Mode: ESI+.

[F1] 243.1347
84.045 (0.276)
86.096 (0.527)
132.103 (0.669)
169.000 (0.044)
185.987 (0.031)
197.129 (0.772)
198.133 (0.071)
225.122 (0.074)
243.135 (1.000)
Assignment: Ion C11H19N2O4+, likely [M+H]+ of C11H18N2O4; structure open. Class: Carboxylic acids and derivatives. RT = 2.1 min.
Peak assignments: 84.045: C4H6NO+; 86.096: C5H12N+; 132.103: C6H14NO2+; 197.129: C10H17N2O2+ (loss of CH2O2); 243.135: C11H19N2O4+ precursor
Chance of each structure for C11H18N2O4 [M+H]+: 3-(5-butan-2-yl-3,6-dioxopiperazin-2-yl)propanoic acid, CCC(C)C1NC(=O)C(CCC(=O)O)NC1=O: 0.04; PyroglutamylIsoleucine, CCC(C)C(NC(=O)C1CCC(=O)N1)C(=O)O: 0.04; Pyroglutamylleucine, CC(C)CC(NC(=O)C1CCC(=O)N1)C(=O)O: 0.04; not listed: 0.88

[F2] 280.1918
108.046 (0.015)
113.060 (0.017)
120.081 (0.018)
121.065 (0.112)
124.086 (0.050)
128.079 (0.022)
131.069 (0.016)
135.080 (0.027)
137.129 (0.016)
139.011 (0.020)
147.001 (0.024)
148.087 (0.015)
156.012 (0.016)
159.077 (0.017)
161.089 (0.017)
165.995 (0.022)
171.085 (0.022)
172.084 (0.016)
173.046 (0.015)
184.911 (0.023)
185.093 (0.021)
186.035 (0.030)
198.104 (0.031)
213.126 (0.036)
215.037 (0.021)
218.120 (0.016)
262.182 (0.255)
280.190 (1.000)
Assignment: Ion C16H26NO3+, likely [M+H]+ of C16H25NO3; structure open. RT = 2.1 min.
Peak assignments: 113.060: C6H9O2+; 120.081: C8H10N+; 121.065: C8H9O+; 198.104: C14H14O+•; 262.182: C16H24NO2+ (loss of H2O); 280.190: C16H26NO3+ precursor

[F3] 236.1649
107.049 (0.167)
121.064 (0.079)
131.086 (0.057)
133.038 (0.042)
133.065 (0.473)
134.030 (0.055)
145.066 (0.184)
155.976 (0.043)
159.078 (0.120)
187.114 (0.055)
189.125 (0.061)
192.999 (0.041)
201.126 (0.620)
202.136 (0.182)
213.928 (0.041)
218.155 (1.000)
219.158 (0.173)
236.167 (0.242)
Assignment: Ion formula C14H22NO2+; adduct and structure open. A better scan would help confirm this. RT = 2.1 min.
Peak assignments: 107.049: C7H7O+; 131.086: C10H11+; 133.065: C9H9O+; 202.136: C14H18O+•; 218.155: C14H20NO+ (loss of H2O); 236.167: C14H22NO2+ precursor
Chance of each structure for C14H21NO2 [M+H]+: 4-[2-amino-1-(1-hydroxycyclohexyl)ethyl]phenol, NCC(c1ccc(O)cc1)C1(O)CCCCC1: 0.34; N,O-Didesmethyltramadol, CNCC1CCCCC1(O)c1cccc(O)c1: 0.10; not listed: 0.56

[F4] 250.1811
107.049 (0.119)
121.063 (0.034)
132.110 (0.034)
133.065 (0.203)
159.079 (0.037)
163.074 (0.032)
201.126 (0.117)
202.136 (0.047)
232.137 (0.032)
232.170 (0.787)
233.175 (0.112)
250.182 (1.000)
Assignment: [M+H]+ of C15H23NO2, probably N,O-Didesvenlafaxine, CNCC(c1ccc(O)cc1)C1(O)CCCCC1. RT = 2.2 min.
Peak assignments: 107.049: C7H7O+; 133.065: C9H9O+; 232.170: C15H22NO+ (loss of H2O); 250.182: C15H24NO2+ precursor
Chance of each structure for C15H23NO2 [M+H]+: N,O-Didesvenlafaxine, CNCC(c1ccc(O)cc1)C1(O)CCCCC1: 0.78; CNCC1(C)CCCCC1(O)c1cccc(O)c1: 0.04; not listed: 0.18

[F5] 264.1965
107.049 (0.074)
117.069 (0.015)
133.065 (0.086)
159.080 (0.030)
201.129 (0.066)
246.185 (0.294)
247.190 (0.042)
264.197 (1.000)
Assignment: Ion C16H26NO2+, likely [M+H]+ of C16H25NO2; structure open. A better scan would help confirm this. RT = 2.2 min.
Peak assignments: 107.049: C7H7O+; 133.065: C9H9O+; 246.185: C16H24NO+ (loss of H2O); 264.197: C16H26NO2+ precursor
Chance of each structure for C16H25NO2 [M+H]+: Tramadol, COc1cccc(C2(O)CCCCC2CN(C)C)c1: 0.31; not listed: 0.69

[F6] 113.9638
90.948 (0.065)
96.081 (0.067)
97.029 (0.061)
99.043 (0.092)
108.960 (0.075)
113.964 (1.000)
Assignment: Reads as iron adduct ion (FeC2H4NO+). A better scan would help confirm this. RT = 2.2 min

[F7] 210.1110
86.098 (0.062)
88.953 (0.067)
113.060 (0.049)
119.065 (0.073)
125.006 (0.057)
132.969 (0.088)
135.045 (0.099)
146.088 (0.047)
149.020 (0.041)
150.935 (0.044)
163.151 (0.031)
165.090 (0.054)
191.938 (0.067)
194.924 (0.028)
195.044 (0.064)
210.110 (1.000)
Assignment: Tentative composition C9H17NNaO3+. A better scan would help confirm this. RT = 2.2 min

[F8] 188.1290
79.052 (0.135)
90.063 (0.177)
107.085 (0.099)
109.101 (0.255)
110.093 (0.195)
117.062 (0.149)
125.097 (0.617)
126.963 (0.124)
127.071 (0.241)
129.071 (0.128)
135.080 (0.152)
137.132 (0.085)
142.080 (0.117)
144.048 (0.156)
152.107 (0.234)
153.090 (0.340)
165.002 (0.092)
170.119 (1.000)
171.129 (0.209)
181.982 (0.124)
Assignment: Ion C9H18NO3+, likely [M+H]+ of C9H17NO3; structure open. RT = 2.3 min

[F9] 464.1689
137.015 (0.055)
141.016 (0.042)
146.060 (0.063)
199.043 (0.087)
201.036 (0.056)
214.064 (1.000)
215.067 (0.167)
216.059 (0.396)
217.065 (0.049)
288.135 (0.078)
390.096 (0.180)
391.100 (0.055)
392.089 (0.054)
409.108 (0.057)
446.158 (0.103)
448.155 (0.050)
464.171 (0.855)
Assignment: Losses from the precursor: H2O to 446.158. Candidate ion formulas, none certain: C24H25F3NO5+ (score 0.19, explains 82%). RT = 2.3 min

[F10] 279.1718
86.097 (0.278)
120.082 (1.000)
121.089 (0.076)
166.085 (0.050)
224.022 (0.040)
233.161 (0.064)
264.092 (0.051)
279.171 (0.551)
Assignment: Tentative composition C15H23N2O3+. A better scan would help confirm this. RT = 2.3 min.
Peak assignments: 86.097: C5H12N+; 120.082: C8H10N+; 279.171: C15H23N2O3+ precursor

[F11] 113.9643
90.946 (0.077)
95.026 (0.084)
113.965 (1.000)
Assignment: Reads as iron adduct ion (FeC2H4NO+). A better scan would help confirm this. RT = 2.4 min

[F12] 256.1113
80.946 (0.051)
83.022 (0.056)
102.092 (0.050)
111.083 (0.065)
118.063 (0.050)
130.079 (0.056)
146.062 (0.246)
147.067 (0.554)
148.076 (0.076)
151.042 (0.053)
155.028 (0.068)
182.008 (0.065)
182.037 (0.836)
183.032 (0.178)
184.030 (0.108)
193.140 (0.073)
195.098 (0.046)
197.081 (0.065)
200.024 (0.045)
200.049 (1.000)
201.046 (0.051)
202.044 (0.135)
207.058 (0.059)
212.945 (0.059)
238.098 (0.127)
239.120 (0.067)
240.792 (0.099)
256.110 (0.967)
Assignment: Tentative composition C13H19ClNO2+. A better scan would help confirm this. RT = 2.4 min

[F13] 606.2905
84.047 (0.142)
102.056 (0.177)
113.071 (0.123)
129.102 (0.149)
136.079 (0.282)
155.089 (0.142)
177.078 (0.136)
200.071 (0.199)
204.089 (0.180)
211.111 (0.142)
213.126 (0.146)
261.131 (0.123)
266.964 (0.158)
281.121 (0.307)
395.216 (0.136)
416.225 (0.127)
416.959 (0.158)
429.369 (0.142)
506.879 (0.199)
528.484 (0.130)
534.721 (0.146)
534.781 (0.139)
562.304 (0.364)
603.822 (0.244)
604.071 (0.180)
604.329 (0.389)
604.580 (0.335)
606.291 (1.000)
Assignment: By mass alone: 113.071 C5H9N2O+, 102.056 C4H8NO2+. RT = 2.4 min

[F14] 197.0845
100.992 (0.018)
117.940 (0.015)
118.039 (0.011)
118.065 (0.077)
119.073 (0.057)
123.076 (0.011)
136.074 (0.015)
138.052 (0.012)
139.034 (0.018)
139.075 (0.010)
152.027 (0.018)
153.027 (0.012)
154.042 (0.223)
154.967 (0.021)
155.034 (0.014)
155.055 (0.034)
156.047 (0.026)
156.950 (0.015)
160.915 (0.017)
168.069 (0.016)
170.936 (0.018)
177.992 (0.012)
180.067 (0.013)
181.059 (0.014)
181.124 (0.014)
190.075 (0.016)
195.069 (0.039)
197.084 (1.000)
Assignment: [M+H]+ of C10H13ClN2; best candidate, uncertain: 1-(3-Chlorophenyl)piperazine, Clc1cccc(N2CCNCC2)c1. Class: Diazinanes. RT = 2.4 min.
Peak assignments: 118.065: C8H8N+ (loss of C2H6ClN); 119.073: C8H9N+•; 152.027: C8H7ClN+ (loss of C2H7N); 154.042: C8H9ClN+ (loss of C2H5N); 197.084: C10H14ClN2+ precursor
Chance of each structure for C10H13ClN2 [M+H]+: 1-(3-Chlorophenyl)piperazine, Clc1cccc(N2CCNCC2)c1: 0.56; Para-Chlorophenylpiperazine, Clc1ccc(N2CCNCC2)cc1: 0.24; not listed: 0.20

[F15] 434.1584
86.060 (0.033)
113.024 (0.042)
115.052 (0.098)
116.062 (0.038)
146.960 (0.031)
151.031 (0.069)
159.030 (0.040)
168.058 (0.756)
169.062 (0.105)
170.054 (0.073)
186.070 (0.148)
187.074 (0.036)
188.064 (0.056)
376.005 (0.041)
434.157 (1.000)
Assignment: Tentative composition C19H29ClNO8+. A better scan would help confirm this. RT = 2.4 min.
Peak assignments: 86.060: C4H8NO+; 113.024: C5H5O3+; 151.031: C9H8Cl+; 168.058: C9H11ClN+; 434.157: C19H29ClNO8+ precursor

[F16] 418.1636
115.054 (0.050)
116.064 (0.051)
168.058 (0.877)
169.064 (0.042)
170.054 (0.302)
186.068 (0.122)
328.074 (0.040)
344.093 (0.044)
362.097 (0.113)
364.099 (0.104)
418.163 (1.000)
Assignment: Tentatively CC(NC(C)(C)C)C(OC1OC(C(=O)O)C(O)C(O)C1O)c1cccc(Cl)c1 or a related isomer (C19H28ClNO7, [M+H]+). Class: Organooxygen compounds. RT = 2.5 min.
Peak assignments: 115.054: C9H7+; 168.058: C9H11ClN+; 186.068: C9H13ClNO+; 418.163: C19H29ClNO7+ precursor
Chance of each structure for C19H28ClNO7 [M+H]+: CC(NC(C)(C)C)C(OC1OC(C(=O)O)C(O)C(O)C1O)c1cccc(Cl)c1: 0.53; CC(C(O)c1cccc(Cl)c1)N(C1OC(C(=O)O)C(O)C(O)C1O)C(C)(C)C: 0.05; not listed: 0.42

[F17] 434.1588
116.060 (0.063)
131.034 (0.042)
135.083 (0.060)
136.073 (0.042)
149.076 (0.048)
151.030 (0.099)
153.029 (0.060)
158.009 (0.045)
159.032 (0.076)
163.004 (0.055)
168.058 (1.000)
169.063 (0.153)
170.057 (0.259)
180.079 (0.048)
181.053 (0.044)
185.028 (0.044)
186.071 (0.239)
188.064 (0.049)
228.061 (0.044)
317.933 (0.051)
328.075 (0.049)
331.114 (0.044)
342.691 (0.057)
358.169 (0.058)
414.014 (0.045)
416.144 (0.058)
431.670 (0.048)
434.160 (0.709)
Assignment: Tentative composition C19H29ClNO8+. A better scan would help confirm this. RT = 2.5 min.
Peak assignments: 131.034: C5H7O4+; 158.009: C5H4NO5+; 168.058: C9H11ClN+; 180.079: C7H15ClNO2+; 434.160: C19H29ClNO8+ precursor

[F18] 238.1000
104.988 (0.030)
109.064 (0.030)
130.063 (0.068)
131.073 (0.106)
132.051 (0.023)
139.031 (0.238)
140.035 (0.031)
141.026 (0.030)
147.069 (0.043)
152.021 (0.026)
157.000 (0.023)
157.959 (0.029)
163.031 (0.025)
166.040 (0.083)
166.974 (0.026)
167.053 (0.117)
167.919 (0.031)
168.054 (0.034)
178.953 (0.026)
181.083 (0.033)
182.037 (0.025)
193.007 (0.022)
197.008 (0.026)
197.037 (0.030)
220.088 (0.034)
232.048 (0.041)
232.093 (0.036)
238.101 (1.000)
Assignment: Ion formula C13H17ClNO+; adduct and structure open. RT = 2.5 min

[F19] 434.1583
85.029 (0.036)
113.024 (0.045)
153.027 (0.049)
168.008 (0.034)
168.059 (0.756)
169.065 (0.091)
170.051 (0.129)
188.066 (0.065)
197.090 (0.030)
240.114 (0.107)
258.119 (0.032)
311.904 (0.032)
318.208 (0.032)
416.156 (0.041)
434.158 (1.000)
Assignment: Tentative composition C23H25NNaO6+. RT = 2.5 min

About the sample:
Organism: Homo sapiens
Instrument: maXis 4G
Preparation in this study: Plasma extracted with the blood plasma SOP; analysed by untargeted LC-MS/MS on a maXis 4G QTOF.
Sample metadata: material: blood plasma; clinical group: healthy
Title: Nobel twin study blood plasma
Accession: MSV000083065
